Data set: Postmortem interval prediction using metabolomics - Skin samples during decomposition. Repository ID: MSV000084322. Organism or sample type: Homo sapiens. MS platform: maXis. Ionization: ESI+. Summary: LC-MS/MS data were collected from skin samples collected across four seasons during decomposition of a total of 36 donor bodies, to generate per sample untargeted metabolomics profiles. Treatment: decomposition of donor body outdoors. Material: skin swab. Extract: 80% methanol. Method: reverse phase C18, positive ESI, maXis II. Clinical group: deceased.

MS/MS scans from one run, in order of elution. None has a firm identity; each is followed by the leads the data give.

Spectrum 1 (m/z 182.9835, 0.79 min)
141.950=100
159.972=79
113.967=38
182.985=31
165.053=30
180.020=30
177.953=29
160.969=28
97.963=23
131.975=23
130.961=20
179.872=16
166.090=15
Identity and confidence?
Reads as inorganic or metal-containing ion. This scan alone may not settle the call.

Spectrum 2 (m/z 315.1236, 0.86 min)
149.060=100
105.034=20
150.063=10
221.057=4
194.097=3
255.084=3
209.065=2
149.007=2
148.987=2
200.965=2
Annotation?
[M+H]+ of C18H18O5, probably Diethylene glycol dibenzoate, O=C(OCCOCCOC(=O)c1ccccc1)c1ccccc1.
Possible structures for C18H18O5 [M+H]+ (probability): Diethylene glycol dibenzoate, O=C(OCCOCCOC(=O)c1ccccc1)c1ccccc1, p=88%; other, p=12%
Assigned peaks: m/z 105.034 C7H5O+ benzoyl; m/z 149.060 C9H9O2+ (C9H10O3 lost)

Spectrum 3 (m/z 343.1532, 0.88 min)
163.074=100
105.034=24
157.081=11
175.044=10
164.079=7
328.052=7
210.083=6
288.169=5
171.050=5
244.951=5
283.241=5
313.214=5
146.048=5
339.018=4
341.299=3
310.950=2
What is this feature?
[M+H]+ of C20H22O5, probably Di(propylene glycol) dibenzoate, CC(COCC(C)OC(=O)c1ccccc1)OC(=O)c1ccccc1.
Possible structures for C20H22O5 [M+H]+ (probability): Di(propylene glycol) dibenzoate, CC(COCC(C)OC(=O)c1ccccc1)OC(=O)c1ccccc1, p=81%; 3-(3-benzoyloxypropoxy)propyl benzoate, O=C(OCCCOCCCOC(=O)c1ccccc1)c1ccccc1, p=7%; 2-(2-benzoyloxypropoxy)propyl benzoate, CC(COC(=O)c1ccccc1)OCC(C)OC(=O)c1ccccc1, p=6%; other, p=6%
Assigned peaks: m/z 105.034 C7H5O+ benzoyl; m/z 163.074 C10H11O2+ (C10H12O3 lost)

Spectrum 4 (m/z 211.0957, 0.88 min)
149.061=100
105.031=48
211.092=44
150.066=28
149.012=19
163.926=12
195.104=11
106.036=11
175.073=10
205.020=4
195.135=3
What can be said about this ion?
Ion formula C11H15O4+; adduct and structure open. This scan alone may not settle the call.

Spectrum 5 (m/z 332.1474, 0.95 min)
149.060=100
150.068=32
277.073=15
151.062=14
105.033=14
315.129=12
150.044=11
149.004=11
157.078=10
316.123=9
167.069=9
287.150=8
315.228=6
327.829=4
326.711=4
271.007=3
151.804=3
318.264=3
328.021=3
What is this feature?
Ion formula C18H22NO5+; adduct and structure open. This scan alone may not settle the call.
Possible structures for C18H18O5 [M+NH4]+ (probability): Diethylene glycol dibenzoate, O=C(OCCOCCOC(=O)c1ccccc1)c1ccccc1, p=30%; other, p=70%
Assigned peaks: m/z 105.033 C7H5O+; m/z 149.060 C9H9O2+ (C9H13NO3 lost); m/z 151.062 C5H11O5+ (C13H11N lost); m/z 167.069 C9H11O3+ (C9H11NO2 lost)

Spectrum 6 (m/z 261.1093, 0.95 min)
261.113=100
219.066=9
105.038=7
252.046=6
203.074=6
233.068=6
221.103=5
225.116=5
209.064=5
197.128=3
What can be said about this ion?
Best ion formula, uncertain: C15H17O4+. This scan alone may not settle the call.

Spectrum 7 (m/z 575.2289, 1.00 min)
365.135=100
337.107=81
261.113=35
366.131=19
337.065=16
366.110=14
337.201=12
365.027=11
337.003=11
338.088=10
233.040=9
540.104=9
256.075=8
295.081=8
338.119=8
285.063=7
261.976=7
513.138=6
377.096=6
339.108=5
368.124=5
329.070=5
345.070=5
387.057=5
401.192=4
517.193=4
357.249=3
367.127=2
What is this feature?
Likely formula C31H36O9 ([M+Na]+, ion C31H36NaO9+). This scan alone may not settle the call.
Assigned peaks: m/z 261.113 C15H17O4+; m/z 285.063 C12H13O8+; m/z 337.065 C17H14NaO6+; m/z 345.070 C19H14NaO5+; m/z 377.096 C20H18NaO6+ (C11H18O3 lost)

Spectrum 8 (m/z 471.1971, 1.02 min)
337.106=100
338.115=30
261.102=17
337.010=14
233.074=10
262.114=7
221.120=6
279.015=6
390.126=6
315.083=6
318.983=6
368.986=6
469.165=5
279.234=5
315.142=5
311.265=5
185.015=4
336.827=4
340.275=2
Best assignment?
Likely formula C24H32O8 ([M+Na]+, ion C24H32NaO8+). This scan alone may not settle the call.
Assigned peaks: m/z 279.015 C12H7O8+ (C12H25Na lost); m/z 315.083 C15H16NaO6+ (C9H16O2 lost); m/z 337.106 C18H18NaO5+ (C6H14O3 lost)

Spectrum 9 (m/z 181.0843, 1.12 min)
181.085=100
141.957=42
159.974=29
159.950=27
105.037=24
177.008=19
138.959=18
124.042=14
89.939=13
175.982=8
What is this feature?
Ion formula C10H13O3+; adduct and structure open. This scan alone may not settle the call.

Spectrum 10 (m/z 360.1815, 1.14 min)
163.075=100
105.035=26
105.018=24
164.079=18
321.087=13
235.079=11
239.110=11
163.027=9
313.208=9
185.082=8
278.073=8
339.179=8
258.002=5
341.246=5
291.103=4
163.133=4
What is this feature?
[M+NH4]+ of C20H22O5; a weak lead is Di(propylene glycol) dibenzoate, CC(COCC(C)OC(=O)c1ccccc1)OC(=O)c1ccccc1 or something close to it. This scan alone may not settle the call.
Possible structures for C20H22O5 [M+NH4]+ (probability): Di(propylene glycol) dibenzoate, CC(COCC(C)OC(=O)c1ccccc1)OC(=O)c1ccccc1, p=26%; 2-(2-benzoyloxypropoxy)propyl benzoate, CC(COC(=O)c1ccccc1)OCC(C)OC(=O)c1ccccc1, p=9%; 2-(1-benzoyloxypropan-2-yloxy)propyl benzoate, CC(COC(=O)c1ccccc1)OC(C)COC(=O)c1ccccc1, p=8%; 3-(3-benzoyloxypropoxy)propyl benzoate, O=C(OCCCOCCCOC(=O)c1ccccc1)c1ccccc1, p=6%; other, p=51%
Assigned peaks: m/z 105.018 C3H5O4+; m/z 105.035 C7H5O+; m/z 163.075 C10H11O2+ (C10H15NO3 lost); m/z 185.082 C9H13O4+ (C11H13NO lost)

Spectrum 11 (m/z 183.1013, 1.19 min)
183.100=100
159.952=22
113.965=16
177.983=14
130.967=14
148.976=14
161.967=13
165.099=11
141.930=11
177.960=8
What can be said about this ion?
Best ion formula, uncertain: C10H15O3+. This scan alone may not settle the call.

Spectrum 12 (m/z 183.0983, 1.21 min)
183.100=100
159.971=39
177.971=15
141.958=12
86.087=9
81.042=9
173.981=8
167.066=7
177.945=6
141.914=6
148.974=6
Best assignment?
Reads as inorganic or metal-containing ion. This scan alone may not settle the call.

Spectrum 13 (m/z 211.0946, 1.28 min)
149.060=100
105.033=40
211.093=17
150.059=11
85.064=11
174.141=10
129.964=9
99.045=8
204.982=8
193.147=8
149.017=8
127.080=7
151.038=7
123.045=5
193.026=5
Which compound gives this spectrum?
[M+H]+ of C11H14O4, probably 2-(2-Hydroxyethoxy)ethyl benzoate, O=C(OCCOCCO)c1ccccc1.
Possible structures for C11H14O4 [M+H]+ (probability): 2-(2-Hydroxyethoxy)ethyl benzoate, O=C(OCCOCCO)c1ccccc1, p=72%; other, p=28%
Assigned peaks: m/z 85.064 C5H9O+ (C6H6O3 lost); m/z 99.045 C5H7O2+ (C6H8O2 lost); m/z 105.033 C7H5O+ benzoyl; m/z 123.045 C7H7O2+ (C4H8O2 lost); m/z 149.060 C9H9O2+ (C2H6O2 lost); m/z 151.038 C8H7O3+ (C3H8O lost)

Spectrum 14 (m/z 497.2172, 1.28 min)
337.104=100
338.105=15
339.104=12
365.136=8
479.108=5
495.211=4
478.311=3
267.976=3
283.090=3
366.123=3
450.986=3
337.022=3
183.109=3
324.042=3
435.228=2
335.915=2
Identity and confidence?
No confident match or formula.

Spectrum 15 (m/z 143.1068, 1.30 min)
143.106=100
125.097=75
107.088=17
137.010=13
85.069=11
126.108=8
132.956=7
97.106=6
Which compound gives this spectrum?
Likely formula C8H14O2 ([M+H]+, ion C8H15O2+). This scan alone may not settle the call.
Possible structures for C8H14O2 [M+H]+ (probability): gamma-Octanolactone, CCCCC1CCC(=O)O1, p=9%; 3,6-Octanedione, CCC(=O)CCC(=O)CC, p=4%; 6-methylheptane-2,5-dione, CC(=O)CCC(=O)C(C)C, p=3%; 3-methylheptane-2,6-dione, CC(=O)CCC(C)C(C)=O, p=3%; 2,5-Octanedione, CCCC(=O)CCC(C)=O, p=3%; other, p=78%
Assigned peaks: m/z 125.097 C8H13O+ (H2O lost); m/z 143.106 precursor

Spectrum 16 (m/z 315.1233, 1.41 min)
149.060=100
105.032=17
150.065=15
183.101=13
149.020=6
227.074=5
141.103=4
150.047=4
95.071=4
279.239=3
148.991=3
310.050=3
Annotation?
[M+H]+ of C18H18O5, probably Diethylene glycol dibenzoate, O=C(OCCOCCOC(=O)c1ccccc1)c1ccccc1.
Possible structures for C18H18O5 [M+H]+ (probability): Diethylene glycol dibenzoate, O=C(OCCOCCOC(=O)c1ccccc1)c1ccccc1, p=87%; other, p=13%
Assigned peaks: m/z 149.060 C9H9O2+ (C9H10O3 lost); m/z 183.101 C10H15O3+ (C8H4O2 lost)
